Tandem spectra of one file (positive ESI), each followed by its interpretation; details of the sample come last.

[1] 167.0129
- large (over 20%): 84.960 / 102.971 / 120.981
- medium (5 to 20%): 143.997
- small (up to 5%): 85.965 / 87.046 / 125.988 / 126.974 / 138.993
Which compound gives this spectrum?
Reads as inorganic or metal-containing ion. Estimated probability 0.80. Elutes at 4.1 min.

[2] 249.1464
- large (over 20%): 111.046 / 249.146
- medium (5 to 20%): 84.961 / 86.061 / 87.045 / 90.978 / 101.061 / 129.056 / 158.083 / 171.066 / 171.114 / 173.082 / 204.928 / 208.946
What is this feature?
Composition C13H22NaO3+; not identified further. Another ion of the same compound would help confirm this. Elutes at 4.1 min.

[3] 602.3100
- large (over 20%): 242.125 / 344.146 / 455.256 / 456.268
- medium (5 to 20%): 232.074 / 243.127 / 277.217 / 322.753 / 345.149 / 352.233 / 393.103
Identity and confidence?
Tentative composition C28H48N3O9S+. Class: Carboxylic acids and derivatives. Another ion of the same compound would help confirm this. Estimated probability 0.79. Elutes at 4.1 min.
Annotated peaks: 456.268 C26H38N3O2S+; 455.256 C26H35N2O5+; 352.233 C16H34NO7+; 344.146 C14H22N3O7+; 277.217 C18H29O2+; 242.125 C8H20NO7+

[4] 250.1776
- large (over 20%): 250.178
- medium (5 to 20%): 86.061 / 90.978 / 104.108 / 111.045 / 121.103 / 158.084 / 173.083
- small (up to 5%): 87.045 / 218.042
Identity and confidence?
Composition C13H25NNaO2+; not identified further. Another ion of the same compound would help confirm this. Elutes at 4.1 min.

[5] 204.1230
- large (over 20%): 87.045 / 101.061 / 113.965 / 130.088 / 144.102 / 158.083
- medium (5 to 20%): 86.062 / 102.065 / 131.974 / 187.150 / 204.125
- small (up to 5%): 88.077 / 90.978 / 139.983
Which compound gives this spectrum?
Composition C9H18NO4+; not identified further. This scan alone may not settle the call. Some main peaks are unassigned, so the spectrum may be mixed. Elutes at 4.2 min.

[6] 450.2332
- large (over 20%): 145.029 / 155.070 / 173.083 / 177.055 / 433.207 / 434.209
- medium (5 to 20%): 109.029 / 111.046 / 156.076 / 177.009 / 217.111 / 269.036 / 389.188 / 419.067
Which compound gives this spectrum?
Tentative composition C20H36NO10+. Estimated probability 0.51. Elutes at 4.2 min.
Annotated peaks: 433.207 C20H33O10+ (loss of NH3); 217.111 C13H15NO2+•; 177.055 C10H9O3+; 173.083 C11H11NO+•; 155.070 C8H11O3+; 145.029 C9H5O2+; 109.029 C6H5O2+

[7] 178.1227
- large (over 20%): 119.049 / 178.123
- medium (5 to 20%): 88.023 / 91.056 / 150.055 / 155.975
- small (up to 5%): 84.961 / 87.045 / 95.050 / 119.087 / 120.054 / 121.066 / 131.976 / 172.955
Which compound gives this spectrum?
Composition C11H16NO+; not identified further. This scan alone may not settle the call. Elutes at 4.2 min.

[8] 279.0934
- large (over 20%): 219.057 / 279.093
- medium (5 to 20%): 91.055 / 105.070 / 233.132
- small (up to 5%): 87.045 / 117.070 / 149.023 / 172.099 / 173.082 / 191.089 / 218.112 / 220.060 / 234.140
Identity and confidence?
Tentative composition C18H16OP+. Elutes at 4.2 min.

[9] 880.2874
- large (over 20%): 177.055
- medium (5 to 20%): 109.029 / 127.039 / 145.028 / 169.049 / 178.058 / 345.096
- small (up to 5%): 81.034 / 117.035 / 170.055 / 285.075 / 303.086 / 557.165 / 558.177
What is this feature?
[M+NH4]+ of C40H46O21; a weak lead is COc1cc(C=CC(=O)OCC2OC(COC(C)=O)(OC3OC(COC(C)=O)C(O)C(OC(C)=O)C3OC(C)=O)C(OC(=O)C=Cc3ccc(O)c(OC)c3)C2O)ccc1O or something close to it. Class: Carboxylic acids and derivatives. Estimated probability 0.53. Elutes at 4.2 min.
Annotated peaks: 177.055 C10H9O3+; 169.049 C8H9O4+; 145.028 C9H5O2+; 127.039 C6H7O3+; 109.029 C6H5O2+
Candidates for C40H46O21 [M+NH4]+, with the chance of each: COc1cc(C=CC(=O)OCC2OC(COC(C)=O)(OC3OC(COC(C)=O)C(OC(C)=O)C(O)C3OC(C)=O)C(OC(=O)C=Cc3ccc(O)c(OC)c3)C2O)ccc1O, p=30%; COc1cc(C=CC(=O)OCC2OC(COC(C)=O)(OC3OC(COC(C)=O)C(O)C(OC(C)=O)C3OC(C)=O)C(OC(=O)C=Cc3ccc(O)c(OC)c3)C2O)ccc1O, p=19%; COc1cc(C=CC(=O)OCC2OC(COC(C)=O)(OC3OC(COC(C)=O)C(OC(C)=O)C(OC(C)=O)C3O)C(OC(=O)C=Cc3ccc(O)c(OC)c3)C2O)ccc1O, p=9%; not listed, p=42%

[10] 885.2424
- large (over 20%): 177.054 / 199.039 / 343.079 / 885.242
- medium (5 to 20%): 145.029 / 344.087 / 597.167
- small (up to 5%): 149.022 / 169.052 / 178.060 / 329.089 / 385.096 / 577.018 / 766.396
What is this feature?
[M+Na]+ of C40H46O21; a weak lead is COc1cc(C=CC(=O)OCC2OC(COC(C)=O)(OC3OC(COC(C)=O)C(O)C(OC(C)=O)C3OC(C)=O)C(OC(=O)C=Cc3ccc(O)c(OC)c3)C2O)ccc1O or something close to it. Estimated probability 0.53. Elutes at 4.2 min.
Annotated peaks: 885.242 C40H46NaO21+ (precursor); 385.096 C11H22NaO13+; 343.079 C16H16NaO7+; 329.089 C14H17O9+; 199.039 C12H7O3+; 177.054 C10H9O3+; 149.022 C6H6NaO3+; 145.029 C9H5O2+
Candidates for C40H46O21 [M+Na]+, with the chance of each: COc1cc(C=CC(=O)OCC2OC(COC(C)=O)(OC3OC(COC(C)=O)C(OC(C)=O)C(O)C3OC(C)=O)C(OC(=O)C=Cc3ccc(O)c(OC)c3)C2O)ccc1O, p=30%; COc1cc(C=CC(=O)OCC2OC(COC(C)=O)(OC3OC(COC(C)=O)C(O)C(OC(C)=O)C3OC(C)=O)C(OC(=O)C=Cc3ccc(O)c(OC)c3)C2O)ccc1O, p=19%; COc1cc(C=CC(=O)OCC2OC(COC(C)=O)(OC3OC(COC(C)=O)C(OC(C)=O)C(OC(C)=O)C3O)C(OC(=O)C=Cc3ccc(O)c(OC)c3)C2O)ccc1O, p=12%; COc1cc(C=CC(=O)OCC2OC(CO)(OC3OC(COC(C)=O)C(OC(C)=O)C(OC(C)=O)C3OC(C)=O)C(OC(=O)C=Cc3ccc(O)c(OC)c3)C2O)ccc1O, p=6%; not listed, p=33%

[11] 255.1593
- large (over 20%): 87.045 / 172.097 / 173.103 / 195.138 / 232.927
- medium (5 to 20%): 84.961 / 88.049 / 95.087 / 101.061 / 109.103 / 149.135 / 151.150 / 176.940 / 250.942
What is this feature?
Ion C14H23O4+, likely [M+H]+ of C14H22O4; structure open. Some main peaks are unassigned, so the spectrum may be mixed. Elutes at 4.2 min.

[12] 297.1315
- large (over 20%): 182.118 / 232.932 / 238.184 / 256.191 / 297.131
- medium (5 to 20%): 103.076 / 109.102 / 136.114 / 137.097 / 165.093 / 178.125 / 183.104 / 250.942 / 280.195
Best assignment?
By mass alone: 137.097 C9H13O+, 109.102 C8H13+, 103.076 C5H11O2+. Formula: undetermined. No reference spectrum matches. Elutes at 4.2 min.

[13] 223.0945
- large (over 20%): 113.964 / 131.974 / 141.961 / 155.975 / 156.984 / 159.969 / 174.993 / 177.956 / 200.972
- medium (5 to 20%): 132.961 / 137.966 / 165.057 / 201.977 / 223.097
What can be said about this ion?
Reads as inorganic or metal-containing ion. This scan alone may not settle the call. Estimated probability 0.77. Elutes at 4.3 min.

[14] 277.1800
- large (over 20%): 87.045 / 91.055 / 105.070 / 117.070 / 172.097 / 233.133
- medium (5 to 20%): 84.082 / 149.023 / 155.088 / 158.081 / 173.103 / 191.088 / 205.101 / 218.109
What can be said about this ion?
Tentative composition C17H25O3+. This scan alone may not settle the call. Some main peaks are unassigned, so the spectrum may be mixed. Elutes at 4.3 min.

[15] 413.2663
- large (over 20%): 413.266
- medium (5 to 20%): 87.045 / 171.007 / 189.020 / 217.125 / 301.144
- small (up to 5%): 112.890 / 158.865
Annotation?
Composition C24H38NaO4+; not identified further. Elutes at 4.3 min.

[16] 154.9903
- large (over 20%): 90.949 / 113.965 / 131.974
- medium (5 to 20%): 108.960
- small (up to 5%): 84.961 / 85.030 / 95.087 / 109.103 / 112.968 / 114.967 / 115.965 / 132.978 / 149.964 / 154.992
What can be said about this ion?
Reads as inorganic or metal-containing ion. Estimated probability 0.80. Elutes at 4.3 min.

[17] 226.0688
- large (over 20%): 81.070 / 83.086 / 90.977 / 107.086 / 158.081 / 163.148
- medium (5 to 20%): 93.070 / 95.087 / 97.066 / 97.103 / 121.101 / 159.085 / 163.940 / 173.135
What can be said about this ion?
Formula: undetermined. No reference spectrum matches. Elutes at 4.3 min.

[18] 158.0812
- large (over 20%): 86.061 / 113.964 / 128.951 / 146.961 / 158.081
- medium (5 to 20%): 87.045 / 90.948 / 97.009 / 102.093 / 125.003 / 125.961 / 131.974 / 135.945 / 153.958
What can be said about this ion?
Composition C7H12NO3+; not identified further. Another ion of the same compound would help confirm this. Some main peaks are unassigned, so the spectrum may be mixed. Elutes at 4.3 min.

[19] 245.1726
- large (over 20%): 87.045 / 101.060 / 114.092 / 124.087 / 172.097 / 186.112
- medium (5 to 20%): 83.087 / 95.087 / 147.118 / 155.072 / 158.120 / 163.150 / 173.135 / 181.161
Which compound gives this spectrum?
By mass alone: 124.087 C6H10N3+. Formula: undetermined. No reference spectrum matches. Elutes at 4.3 min.

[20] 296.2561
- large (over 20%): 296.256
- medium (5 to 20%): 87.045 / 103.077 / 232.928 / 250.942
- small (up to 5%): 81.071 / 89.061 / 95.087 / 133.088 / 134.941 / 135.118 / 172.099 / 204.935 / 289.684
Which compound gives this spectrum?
Composition C16H35NNaO2+; not identified further. Another ion of the same compound would help confirm this. Elutes at 4.4 min.

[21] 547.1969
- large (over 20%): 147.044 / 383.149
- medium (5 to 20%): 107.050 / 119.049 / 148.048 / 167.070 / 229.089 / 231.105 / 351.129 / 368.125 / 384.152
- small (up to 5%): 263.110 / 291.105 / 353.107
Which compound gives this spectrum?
Ion C31H31O9+, likely [M+H]+ of C31H30O9; structure open. Estimated probability 0.75. Elutes at 4.4 min.
Annotated peaks: 383.149 C22H23O6+; 167.070 C9H11O3+; 147.044 C9H7O2+; 119.049 C8H7O+; 107.050 C7H7O+

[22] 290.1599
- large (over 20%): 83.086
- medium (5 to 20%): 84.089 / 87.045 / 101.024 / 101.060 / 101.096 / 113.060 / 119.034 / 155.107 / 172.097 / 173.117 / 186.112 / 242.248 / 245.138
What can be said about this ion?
Ion C13H24NO6+, likely [M+NH4]+ of C13H20O6; structure open. Estimated probability 0.73. Elutes at 4.5 min.
Annotated peaks: 186.112 C9H16NO3+; 173.117 C9H17O3+; 172.097 C8H14NO3+; 155.107 C9H15O2+; 119.034 C4H7O4+; 113.060 C6H9O2+; 101.096 C6H13O+; 101.060 C5H9O2+; 101.024 C4H5O3+; 87.045 C4H7O2+; 83.086 C6H11+

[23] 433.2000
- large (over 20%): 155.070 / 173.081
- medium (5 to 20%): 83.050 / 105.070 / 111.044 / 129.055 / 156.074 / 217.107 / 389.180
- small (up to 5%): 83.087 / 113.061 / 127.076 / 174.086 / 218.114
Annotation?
By mass alone: 129.055 C6H9O3+, 111.044 C6H7O2+, 105.070 C8H9+, 83.050 C5H7O+. Formula: undetermined. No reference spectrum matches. Elutes at 4.5 min.

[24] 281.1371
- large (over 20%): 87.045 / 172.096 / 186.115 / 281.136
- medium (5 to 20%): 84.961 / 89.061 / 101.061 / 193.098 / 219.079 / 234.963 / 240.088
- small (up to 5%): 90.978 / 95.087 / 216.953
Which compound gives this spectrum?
By mass alone: 87.045 C4H7O2+. Formula: undetermined. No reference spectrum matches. Elutes at 4.5 min.

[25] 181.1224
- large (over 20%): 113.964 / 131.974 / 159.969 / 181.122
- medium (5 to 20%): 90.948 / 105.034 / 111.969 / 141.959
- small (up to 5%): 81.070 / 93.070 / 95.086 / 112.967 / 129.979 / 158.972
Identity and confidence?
Composition C11H17O2+; not identified further. This scan alone may not settle the call. Some main peaks are unassigned, so the spectrum may be mixed. Elutes at 4.5 min.

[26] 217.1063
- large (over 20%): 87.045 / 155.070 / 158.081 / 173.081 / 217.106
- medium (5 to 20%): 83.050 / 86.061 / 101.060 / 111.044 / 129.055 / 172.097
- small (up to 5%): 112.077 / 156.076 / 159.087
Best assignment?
Tentative composition C9H14N4NaO+. The call may need more than this one scan. Elutes at 4.6 min.

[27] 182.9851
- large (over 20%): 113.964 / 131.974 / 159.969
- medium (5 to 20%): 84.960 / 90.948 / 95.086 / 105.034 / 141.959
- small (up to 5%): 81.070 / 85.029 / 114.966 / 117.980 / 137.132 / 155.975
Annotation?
Reads as inorganic or metal-containing ion. Estimated probability 0.80. Elutes at 4.6 min.

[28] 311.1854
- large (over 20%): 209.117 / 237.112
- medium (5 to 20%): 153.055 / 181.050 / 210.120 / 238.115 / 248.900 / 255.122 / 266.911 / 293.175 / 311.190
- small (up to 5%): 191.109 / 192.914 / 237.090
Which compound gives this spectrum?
Tentative composition C17H27O5+. This scan alone may not settle the call. Elutes at 4.6 min.

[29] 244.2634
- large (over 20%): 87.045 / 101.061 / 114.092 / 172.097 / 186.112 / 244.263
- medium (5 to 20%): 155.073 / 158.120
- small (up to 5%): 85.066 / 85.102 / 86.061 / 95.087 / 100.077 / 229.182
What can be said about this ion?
Formula: undetermined. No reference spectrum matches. Elutes at 4.6 min.

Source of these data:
Organism: Zea mays
Mass spectrometer: Q-Exactive
Sample: method: Q-Exactive LC-MS/MS
Data set: 3D-Maize I
